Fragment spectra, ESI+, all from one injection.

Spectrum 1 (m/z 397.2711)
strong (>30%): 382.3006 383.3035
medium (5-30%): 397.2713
Composition C21H42KO4+; not identified further. Another ion of the same compound would help confirm this. Some main peaks are unassigned, so the spectrum may be mixed. It comes off at 3.7 min.

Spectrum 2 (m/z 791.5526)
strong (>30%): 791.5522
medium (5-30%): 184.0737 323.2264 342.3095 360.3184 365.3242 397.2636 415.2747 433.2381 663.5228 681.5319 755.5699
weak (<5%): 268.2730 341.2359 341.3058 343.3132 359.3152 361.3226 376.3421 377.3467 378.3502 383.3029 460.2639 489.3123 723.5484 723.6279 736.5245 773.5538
Tentative composition C41H80N2O10P+. It comes off at 3.7 min.
Fragment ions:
- 791.5522 C41H80N2O10P+ precursor
- 489.3123 C24H46N2O6P+
- 383.3029 C18H44N2O4P+
- 376.3421 C21H46NO4+
- 359.3152 C21H43O4+
- 341.3058 C21H41O3+
- 184.0737 C5H15NO4P+

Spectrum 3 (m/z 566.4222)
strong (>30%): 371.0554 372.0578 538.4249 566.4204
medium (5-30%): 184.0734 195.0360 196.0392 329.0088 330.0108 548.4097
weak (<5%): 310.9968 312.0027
Tentative composition C29H61NO7P+. It comes off at 3.8 min.

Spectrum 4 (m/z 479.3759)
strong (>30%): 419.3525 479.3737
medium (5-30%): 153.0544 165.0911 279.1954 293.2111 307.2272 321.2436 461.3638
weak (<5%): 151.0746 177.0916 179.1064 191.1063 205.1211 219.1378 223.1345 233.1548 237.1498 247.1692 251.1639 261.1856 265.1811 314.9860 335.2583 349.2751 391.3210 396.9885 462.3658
C29H51O5+; most likely C29H50O5 as [M+H]+. No structure assigned. It comes off at 4.2 min.
Fragment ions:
- 479.3737 C29H51O5+ precursor
- 461.3638 C29H49O4+ loss of H2O
- 419.3525 C27H47O3+ loss of C2H4O2
- 391.3210 C25H43O3+ loss of C4H8O2
- 349.2751 C22H37O3+ loss of C7H14O2
- 335.2583 C21H35O3+ loss of C8H16O2
- 321.2436 C20H33O3+ loss of C9H18O2
- 307.2272 C19H31O3+ loss of C10H20O2
- 293.2111 C18H29O3+ loss of C11H22O2
- 279.1954 C17H27O3+
- 265.1811 C16H25O3+
- 261.1856 C17H25O2+
- 251.1639 C15H23O3+
- 247.1692 C16H23O2+
- 237.1498 C14H21O3+
- 233.1548 C15H21O2+
- 223.1345 C13H19O3+
- 219.1378 C14H19O2+
- 191.1063 C12H15O2+
- 179.1064 C11H15O2+
- 177.0916 C11H13O2+
- 165.0911 C10H13O2+
- 153.0544 C8H9O3+

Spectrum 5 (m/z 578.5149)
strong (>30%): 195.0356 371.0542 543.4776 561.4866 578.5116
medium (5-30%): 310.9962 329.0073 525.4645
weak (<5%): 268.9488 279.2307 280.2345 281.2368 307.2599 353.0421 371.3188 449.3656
Tentative composition C36H68NO4+. It comes off at 4.2 min.
Fragment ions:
- 578.5116 C36H68NO4+ precursor
- 561.4866 C36H65O4+ loss of NH3
- 543.4776 C36H63O3+ loss of H2O + NH3
- 449.3656 C28H49O4+ loss of C8H19N
Possible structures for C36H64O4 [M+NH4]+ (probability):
- 0.21 CCCCCCC1C=CC(CCCCCCCC(=O)O)C(C=CCCCCCCCC(=O)O)C1CCCCCC
- 0.10 CCCCCC1C=CC(CCCCCCCCC(=O)O)C(C=CCCCCCCCCC(=O)O)C1CCCCC
- 0.09 CCCCCC=CCC1C(CCCCCC)C=CC(CCCCCCCC(=O)O)C1CCCCCCCC(=O)O
- 0.60 not listed

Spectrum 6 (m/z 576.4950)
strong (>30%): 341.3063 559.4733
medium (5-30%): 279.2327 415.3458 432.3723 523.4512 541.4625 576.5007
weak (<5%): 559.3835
C36H66NO4+; most likely C36H62O4 as [M+NH4]+. No structure assigned. A better scan would help confirm this. It comes off at 4.3 min.
Fragment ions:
- 576.5007 C36H66NO4+ precursor
- 559.4733 C36H63O4+ loss of NH3
- 541.4625 C36H61O3+ loss of H2O + NH3
- 523.4512 C36H59O2+ loss of 2 H2O + NH3
- 415.3458 C27H45NO2+•
- 341.3063 C21H41O3+
- 279.2327 C18H31O2+

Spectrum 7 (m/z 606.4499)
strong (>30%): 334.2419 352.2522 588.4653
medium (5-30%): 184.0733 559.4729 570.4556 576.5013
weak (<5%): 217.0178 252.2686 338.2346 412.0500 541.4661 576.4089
Tentative composition C32H65NO7P+. It comes off at 4.3 min.

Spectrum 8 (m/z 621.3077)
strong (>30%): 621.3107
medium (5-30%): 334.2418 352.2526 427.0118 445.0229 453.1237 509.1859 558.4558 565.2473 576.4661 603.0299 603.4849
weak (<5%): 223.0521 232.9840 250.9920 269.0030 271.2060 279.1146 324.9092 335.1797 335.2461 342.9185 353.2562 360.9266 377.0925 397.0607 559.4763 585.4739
Tentative composition C33H51O7P2+. A better scan would help confirm this. It comes off at 4.6 min.

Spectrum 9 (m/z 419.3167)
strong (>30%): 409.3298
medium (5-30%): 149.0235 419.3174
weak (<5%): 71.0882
Tentative composition C26H43O4+. A better scan would help confirm this. Some main peaks are unassigned, so the spectrum may be mixed. It comes off at 4.6 min.

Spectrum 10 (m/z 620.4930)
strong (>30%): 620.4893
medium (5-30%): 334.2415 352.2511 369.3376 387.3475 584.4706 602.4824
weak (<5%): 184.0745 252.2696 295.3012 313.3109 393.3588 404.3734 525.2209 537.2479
Losses from the precursor: H2O to 602.4824. Ranked ion formulas (unconfirmed): C34H70NO6S+ (score 0.87, explains 83%). Top candidate: [M+H]+ of C34H69NO6S. Assuming C34H70NO6S+: fragments: 602.4824 C34H68NO5S+, 584.4706 C34H66NO4S+, 404.3734 C23H50NO4+, 387.3475 C23H47O4+, 369.3376 C23H45O3+, 352.2511 C17H38NO4S+, 334.2415 C17H36NO3S+, 313.3109 C20H41O2+, 295.3012 C20H39O+. It comes off at 4.7 min.

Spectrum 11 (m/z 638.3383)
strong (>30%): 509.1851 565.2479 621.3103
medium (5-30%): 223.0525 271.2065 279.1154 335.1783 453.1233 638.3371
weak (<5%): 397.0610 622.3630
Tentative composition C33H54NO7P2+. It comes off at 4.7 min.
Fragment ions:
- 638.3371 C33H54NO7P2+ precursor
- 621.3103 C33H51O7P2+ loss of NH3
- 565.2479 C29H43O7P2+ loss of C4H11N
- 509.1851 C25H35O7P2+ loss of C8H19N
- 453.1233 C21H27O7P2+ loss of C12H27N
- 335.1783 C19H28O3P+
- 279.1154 C15H20O3P+
- 271.2065 C19H27O+
- 223.0525 C11H12O3P+
Possible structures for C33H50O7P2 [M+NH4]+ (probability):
- 0.39 CC(C)(C)c1ccc(OP2OCC3(CO2)COP(=O)(Oc2ccc(C(C)(C)C)cc2C(C)(C)C)OC3)c(C(C)(C)C)c1
- 0.61 not listed

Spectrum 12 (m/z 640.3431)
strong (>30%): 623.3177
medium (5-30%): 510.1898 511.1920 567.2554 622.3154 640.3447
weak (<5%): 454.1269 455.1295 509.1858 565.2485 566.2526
Losses from the precursor: NH3 to 623.3177. Ranked ion formulas (unconfirmed): C35H50N3O6S+ (score 0.11, explains 79%). It comes off at 4.7 min.

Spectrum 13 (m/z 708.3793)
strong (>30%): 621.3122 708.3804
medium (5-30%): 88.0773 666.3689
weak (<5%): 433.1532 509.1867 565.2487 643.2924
Losses from the precursor: C2H2O to 666.3689. Ranked ion formulas (unconfirmed): C33H58NO15+ (score 0.60, explains 71%). Assuming C33H58NO15+: peaks explained: 666.3689 C31H56NO14+, 621.3122 C29H49O14+, 565.2487 C25H41O14+, 509.1867 C21H33O14+. It comes off at 4.7 min.

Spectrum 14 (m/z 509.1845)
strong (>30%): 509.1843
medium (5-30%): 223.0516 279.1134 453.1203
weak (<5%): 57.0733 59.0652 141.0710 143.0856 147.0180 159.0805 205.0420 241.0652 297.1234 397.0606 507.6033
Likely metal adduct ion. It comes off at 4.7 min.

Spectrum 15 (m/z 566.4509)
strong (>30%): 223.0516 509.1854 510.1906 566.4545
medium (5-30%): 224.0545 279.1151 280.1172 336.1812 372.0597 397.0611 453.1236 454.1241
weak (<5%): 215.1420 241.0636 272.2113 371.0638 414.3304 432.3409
Tentative composition C30H65NO6P+. It comes off at 4.7 min.

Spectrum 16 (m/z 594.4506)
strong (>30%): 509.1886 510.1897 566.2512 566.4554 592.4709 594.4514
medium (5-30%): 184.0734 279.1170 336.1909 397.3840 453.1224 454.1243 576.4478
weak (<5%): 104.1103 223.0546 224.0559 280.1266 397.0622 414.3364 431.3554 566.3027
Tentative composition C31H65NO7P+. Some main peaks are unassigned, so the spectrum may be mixed. It comes off at 4.7 min.

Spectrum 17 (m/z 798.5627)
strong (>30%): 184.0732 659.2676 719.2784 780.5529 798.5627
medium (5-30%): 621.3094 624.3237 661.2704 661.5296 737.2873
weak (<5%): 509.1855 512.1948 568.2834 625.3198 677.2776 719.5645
Tentative composition C44H81NO9P+. A better scan would help confirm this. It comes off at 4.8 min.

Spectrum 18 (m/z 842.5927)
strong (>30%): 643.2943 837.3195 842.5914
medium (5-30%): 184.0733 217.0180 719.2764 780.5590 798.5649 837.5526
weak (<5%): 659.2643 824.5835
Tentative composition C46H85NO10P+. A better scan would help confirm this. Some main peaks are unassigned, so the spectrum may be mixed. It comes off at 4.8 min.

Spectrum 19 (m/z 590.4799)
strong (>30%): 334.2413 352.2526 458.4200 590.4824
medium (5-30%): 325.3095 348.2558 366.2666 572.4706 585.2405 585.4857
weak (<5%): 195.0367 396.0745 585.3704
C33H68NO5S+; most likely C33H67NO5S as [M+H]+. No structure assigned. A better scan would help confirm this. It comes off at 4.9 min.
Fragment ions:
- 590.4824 C33H68NO5S+ precursor
- 572.4706 C33H66NO4S+ loss of H2O
- 458.4200 C27H56NO4+ loss of C6H12OS
- 366.2666 C18H40NO4S+
- 352.2526 C17H38NO4S+
- 334.2413 C17H36NO3S+
- 325.3095 C21H41O2+
Possible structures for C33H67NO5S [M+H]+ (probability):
- 0.30 2-(hexadecanoylamino)-3-hydroxyheptadecane-1-sulfonic acid, CCCCCCCCCCCCCCCC(=O)NC(CS(=O)(=O)O)C(O)CCCCCCCCCCCCCC
- 0.03 CC(C)CCCCCCCCCCCCC(=O)NC(CS(=O)(=O)O)C(O)CCCCCCCCCCCC(C)C (in silico)
- 0.67 not listed

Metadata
Sample origin: Mus musculus
Sample: treatment: control diet (maternal); material: plasma; method: QTOF positive mode; time: 10.5 months of age
Title: Metabolomics Workbench ST000779 - GNPS - Lipidomics pilot project for mice exposure to bisphenol A and high fat diets
MassIVE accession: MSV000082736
